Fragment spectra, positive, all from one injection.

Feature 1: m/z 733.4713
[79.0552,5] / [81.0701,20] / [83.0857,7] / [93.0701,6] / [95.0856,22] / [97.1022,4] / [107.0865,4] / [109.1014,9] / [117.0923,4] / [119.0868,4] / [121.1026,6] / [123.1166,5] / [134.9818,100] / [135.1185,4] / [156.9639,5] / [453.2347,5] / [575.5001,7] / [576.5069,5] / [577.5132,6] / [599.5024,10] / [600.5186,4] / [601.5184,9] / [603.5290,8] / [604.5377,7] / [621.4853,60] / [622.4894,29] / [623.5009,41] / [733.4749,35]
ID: Fragments with one fitting formula: 109.1014 C8H13+, 95.0856 C7H11+, 81.0701 C6H9+. Eluted at 396 s.

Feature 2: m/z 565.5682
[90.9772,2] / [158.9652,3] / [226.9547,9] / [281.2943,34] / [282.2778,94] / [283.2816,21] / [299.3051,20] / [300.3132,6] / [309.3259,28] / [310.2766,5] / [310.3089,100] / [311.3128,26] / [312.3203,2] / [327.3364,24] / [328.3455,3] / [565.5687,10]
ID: Likely N-[2-(hexadecanoylamino)ethyl]octadecanamide, CCCCCCCCCCCCCCCCCC(=O)NCCNC(=O)CCCCCCCCCCCCCCC or a close isomer (C36H72N2O2, [M+H]+). Likely class: Fatty Acyls. Eluted at 397 s.
Ranked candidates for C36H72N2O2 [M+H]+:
- 0.73 N-[2-(hexadecanoylamino)ethyl]octadecanamide, CCCCCCCCCCCCCCCCCC(=O)NCCNC(=O)CCCCCCCCCCCCCCC
- 0.27 not listed

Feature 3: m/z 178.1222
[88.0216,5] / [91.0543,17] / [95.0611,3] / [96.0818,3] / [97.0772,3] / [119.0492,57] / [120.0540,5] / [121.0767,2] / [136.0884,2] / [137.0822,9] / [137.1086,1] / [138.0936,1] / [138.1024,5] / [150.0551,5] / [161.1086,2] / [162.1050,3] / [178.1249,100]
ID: Precursor loses C3H9N to 119.0492. Fragments with one fitting formula: 91.0543 C7H7+. Often a marker: 91.0543 (benzyl or tropylium); isomers are possible. Formula candidates: C11H16NO+ (43% of fragment height). If right, neutral C11H15NO, [M+H]+. Eluted at 394 s.

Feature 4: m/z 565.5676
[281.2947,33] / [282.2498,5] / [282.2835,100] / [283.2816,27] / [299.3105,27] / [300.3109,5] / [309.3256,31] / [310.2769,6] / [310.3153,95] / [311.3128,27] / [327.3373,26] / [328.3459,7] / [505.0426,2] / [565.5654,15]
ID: The ion is C36H73N2O2+. This scan alone may not settle the call. Some main peaks are unassigned, so the spectrum may be mixed. Eluted at 391 s.

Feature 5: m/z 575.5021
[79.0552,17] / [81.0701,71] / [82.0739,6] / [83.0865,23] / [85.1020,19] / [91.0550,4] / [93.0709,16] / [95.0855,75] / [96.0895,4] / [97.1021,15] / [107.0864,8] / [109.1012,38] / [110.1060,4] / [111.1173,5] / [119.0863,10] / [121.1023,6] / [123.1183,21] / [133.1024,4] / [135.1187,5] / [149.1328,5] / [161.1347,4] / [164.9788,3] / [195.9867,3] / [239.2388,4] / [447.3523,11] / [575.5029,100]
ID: Fragments with one fitting formula: 109.1012 C8H13+, 95.0855 C7H11+, 81.0701 C6H9+. Formula candidates: C37H67O4+ (69% of fragment height). If right, neutral C37H66O4, [M+H]+. Eluted at 390 s.

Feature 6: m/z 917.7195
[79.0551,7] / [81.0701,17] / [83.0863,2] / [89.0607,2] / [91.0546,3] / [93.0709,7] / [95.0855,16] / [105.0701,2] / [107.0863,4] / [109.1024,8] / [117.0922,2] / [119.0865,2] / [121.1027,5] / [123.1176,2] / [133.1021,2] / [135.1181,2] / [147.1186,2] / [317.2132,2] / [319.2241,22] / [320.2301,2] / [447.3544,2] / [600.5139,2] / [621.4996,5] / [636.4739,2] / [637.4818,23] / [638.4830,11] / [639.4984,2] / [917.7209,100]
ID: Best ion formula, uncertain: C57H98NaO7+. Eluted at 400 s.

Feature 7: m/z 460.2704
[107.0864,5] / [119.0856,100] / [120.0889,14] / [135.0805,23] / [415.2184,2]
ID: Fragments with one fitting formula: 119.0856 C9H11+. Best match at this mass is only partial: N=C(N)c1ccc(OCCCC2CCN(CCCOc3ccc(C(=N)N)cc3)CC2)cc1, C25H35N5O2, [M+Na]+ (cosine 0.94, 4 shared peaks). Eluted at 392 s.

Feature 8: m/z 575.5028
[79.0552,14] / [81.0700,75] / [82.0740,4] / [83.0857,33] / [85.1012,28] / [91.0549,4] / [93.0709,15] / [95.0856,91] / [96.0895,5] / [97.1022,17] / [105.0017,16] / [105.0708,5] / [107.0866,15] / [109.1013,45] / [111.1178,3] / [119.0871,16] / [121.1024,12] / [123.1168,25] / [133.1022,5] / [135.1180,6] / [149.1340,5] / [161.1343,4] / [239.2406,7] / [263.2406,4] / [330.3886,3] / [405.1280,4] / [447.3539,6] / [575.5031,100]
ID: Fragments with one fitting formula: 109.1013 C8H13+, 95.0856 C7H11+, 81.0700 C6H9+. Eluted at 396 s.

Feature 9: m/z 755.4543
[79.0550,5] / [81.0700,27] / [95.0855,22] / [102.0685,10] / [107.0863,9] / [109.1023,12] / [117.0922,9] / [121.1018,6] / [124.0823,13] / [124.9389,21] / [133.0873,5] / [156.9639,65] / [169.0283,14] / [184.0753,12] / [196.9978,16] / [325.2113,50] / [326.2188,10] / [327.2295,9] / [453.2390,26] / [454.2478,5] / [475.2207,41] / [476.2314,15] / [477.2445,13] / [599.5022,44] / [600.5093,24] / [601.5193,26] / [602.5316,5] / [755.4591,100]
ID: Fragments with one fitting formula: 107.0863 C8H11+, 95.0855 C7H11+, 81.0700 C6H9+. Eluted at 395 s.

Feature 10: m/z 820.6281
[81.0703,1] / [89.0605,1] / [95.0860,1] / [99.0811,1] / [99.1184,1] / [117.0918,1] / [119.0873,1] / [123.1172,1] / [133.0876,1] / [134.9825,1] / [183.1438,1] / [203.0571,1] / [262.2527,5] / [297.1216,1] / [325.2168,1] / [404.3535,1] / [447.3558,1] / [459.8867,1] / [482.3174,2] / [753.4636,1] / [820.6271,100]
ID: Tentatively the lipid HexCer 40:2;O3 (C46H87NO9, [M+Na]+). Eluted at 393 s.

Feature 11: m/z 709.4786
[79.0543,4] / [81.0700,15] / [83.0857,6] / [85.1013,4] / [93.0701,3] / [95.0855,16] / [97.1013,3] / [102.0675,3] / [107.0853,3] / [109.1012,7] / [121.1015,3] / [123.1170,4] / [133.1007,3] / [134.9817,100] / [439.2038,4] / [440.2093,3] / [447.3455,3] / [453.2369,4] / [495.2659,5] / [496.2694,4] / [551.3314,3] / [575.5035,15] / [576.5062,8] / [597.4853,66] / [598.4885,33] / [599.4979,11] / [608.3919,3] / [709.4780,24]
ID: [M+Na]+ of C38H71O8P; a weak lead is CCCCCC=CCC=CCCCCCCCCCC(=O)OC(COC(=O)CCCCCCCCCCCCC)COP(=O)(O)OC or something close to it. Eluted at 391 s.
Ranked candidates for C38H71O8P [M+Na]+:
- 0.21 CCCCCC=CCC=CCCCCCCCC(=O)OC(COC(=O)CCCCCCCCCCCCCCC)COP(=O)(O)OC
- 0.04 CCCC=CCC=CCCCCCCCC(=O)OC(COC(=O)CCCCCCCCCCCCCCCCC)COP(=O)(O)OC
- 0.03 CCCCCC=CCC=CCCCCCCCCCC(=O)OC(COC(=O)CCCCCCCCCCCCC)COP(=O)(O)OC
- 0.03 CCCCCCC=CCC=CCCCCCCCC(=O)OC(COC(=O)CCCCCCCCCCCCCC)COP(=O)(O)OC
- 0.69 not listed

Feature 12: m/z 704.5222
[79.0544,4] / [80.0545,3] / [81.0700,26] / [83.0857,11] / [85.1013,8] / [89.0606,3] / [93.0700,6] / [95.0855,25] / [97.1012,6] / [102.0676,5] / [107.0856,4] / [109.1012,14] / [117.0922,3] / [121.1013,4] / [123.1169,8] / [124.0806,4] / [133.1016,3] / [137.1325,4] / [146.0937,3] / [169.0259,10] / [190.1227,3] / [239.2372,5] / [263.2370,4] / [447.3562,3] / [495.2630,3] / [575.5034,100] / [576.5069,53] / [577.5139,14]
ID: C38H75NO8P+; most likely C38H71O8P as [M+NH4]+. No structure assigned. Eluted at 396 s.
Ranked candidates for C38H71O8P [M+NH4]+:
- 0.30 CCCCCC=CCC=CCCCCCCCC(=O)OC(COC(=O)CCCCCCCCCCCCCCC)COP(=O)(O)OC
- 0.04 CCCCCC=CCC=CCCCCCCCC(=O)OCC(COP(=O)(O)OC)OC(=O)CCCCCCCCCCCCCCC (in silico)
- 0.66 not listed

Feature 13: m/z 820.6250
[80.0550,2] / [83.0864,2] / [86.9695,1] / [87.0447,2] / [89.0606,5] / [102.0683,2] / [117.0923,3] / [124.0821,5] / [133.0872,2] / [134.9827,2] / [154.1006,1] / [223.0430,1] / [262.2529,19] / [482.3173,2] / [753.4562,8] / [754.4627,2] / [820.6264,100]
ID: Best ion formula, uncertain: C48H87NO7P+. This scan alone may not settle the call. Eluted at 399 s.

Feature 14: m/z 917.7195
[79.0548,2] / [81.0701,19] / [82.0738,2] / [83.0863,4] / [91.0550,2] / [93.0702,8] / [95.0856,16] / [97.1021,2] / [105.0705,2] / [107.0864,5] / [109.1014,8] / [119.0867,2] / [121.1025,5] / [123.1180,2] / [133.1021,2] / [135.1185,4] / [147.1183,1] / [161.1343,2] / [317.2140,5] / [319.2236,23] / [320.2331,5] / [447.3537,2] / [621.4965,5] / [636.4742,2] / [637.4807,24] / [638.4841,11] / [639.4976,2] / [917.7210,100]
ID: Best ion formula, uncertain: C57H98NaO7+. Eluted at 394 s.

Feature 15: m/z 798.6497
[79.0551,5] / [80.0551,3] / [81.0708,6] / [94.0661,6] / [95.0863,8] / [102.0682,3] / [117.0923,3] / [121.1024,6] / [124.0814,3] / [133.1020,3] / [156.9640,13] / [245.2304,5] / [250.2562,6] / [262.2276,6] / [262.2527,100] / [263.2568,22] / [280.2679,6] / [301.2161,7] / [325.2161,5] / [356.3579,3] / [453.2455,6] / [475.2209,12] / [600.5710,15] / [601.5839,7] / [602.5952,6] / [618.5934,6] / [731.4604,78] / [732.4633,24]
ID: The ion is C46H88NO9+. This scan alone may not settle the call. Some main peaks are unassigned, so the spectrum may be mixed. Eluted at 400 s.

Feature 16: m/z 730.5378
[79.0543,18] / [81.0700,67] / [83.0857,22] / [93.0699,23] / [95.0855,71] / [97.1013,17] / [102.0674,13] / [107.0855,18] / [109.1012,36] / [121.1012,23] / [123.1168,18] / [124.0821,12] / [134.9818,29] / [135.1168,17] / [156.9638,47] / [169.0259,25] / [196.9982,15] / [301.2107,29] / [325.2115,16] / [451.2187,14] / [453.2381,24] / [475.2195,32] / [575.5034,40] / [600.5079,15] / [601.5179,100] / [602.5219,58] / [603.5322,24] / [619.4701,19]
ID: The ion is C40H77NO8P+. Likely class: Glycerophospholipids. This scan alone may not settle the call. Eluted at 397 s.

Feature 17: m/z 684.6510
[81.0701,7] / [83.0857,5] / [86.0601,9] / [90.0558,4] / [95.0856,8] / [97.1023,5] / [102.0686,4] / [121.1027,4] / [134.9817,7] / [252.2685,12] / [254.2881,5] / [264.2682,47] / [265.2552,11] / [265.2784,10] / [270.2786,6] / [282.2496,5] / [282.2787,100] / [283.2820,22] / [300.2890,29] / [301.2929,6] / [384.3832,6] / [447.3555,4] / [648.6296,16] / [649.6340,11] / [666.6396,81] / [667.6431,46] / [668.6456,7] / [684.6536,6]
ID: Precursor loses H2O to 666.6396, 2 H2O to 648.6296. C42H86NO5+; most likely C42H85NO5 as [M+H]+. No structure assigned. Eluted at 399 s.

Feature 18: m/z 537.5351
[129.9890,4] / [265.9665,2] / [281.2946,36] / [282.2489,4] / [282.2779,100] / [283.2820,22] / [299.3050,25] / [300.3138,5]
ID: [M+H]+ of C34H68N2O2; a weak lead is N-[2-(hexadecanoylamino)ethyl]hexadecanamide, CCCCCCCCCCCCCCCC(=O)NCCNC(=O)CCCCCCCCCCCCCCC or something close to it. Likely class: Fatty Acyls. Eluted at 397 s.
Ranked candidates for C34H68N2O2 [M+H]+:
- 0.68 N-[2-(hexadecanoylamino)ethyl]hexadecanamide, CCCCCCCCCCCCCCCC(=O)NCCNC(=O)CCCCCCCCCCCCCCC
- 0.32 not listed

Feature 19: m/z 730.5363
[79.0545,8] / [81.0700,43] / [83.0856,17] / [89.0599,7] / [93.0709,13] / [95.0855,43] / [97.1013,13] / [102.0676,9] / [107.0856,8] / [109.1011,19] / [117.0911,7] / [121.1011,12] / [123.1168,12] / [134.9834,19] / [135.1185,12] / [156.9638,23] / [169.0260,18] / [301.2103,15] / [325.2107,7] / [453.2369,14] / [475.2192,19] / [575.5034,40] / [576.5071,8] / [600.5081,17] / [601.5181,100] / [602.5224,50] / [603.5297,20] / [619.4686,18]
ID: C40H77NO8P+; most likely C40H73O8P as [M+NH4]+. No structure assigned. Eluted at 390 s.

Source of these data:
Species: Zea mays with Bacillus subtilis
Mass spectrometer: Q-Exactive
Preparation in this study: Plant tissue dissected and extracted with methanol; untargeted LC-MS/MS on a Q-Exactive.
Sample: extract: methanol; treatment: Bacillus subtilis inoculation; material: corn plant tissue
Study: Corn-Bacillus Interaction V
MassIVE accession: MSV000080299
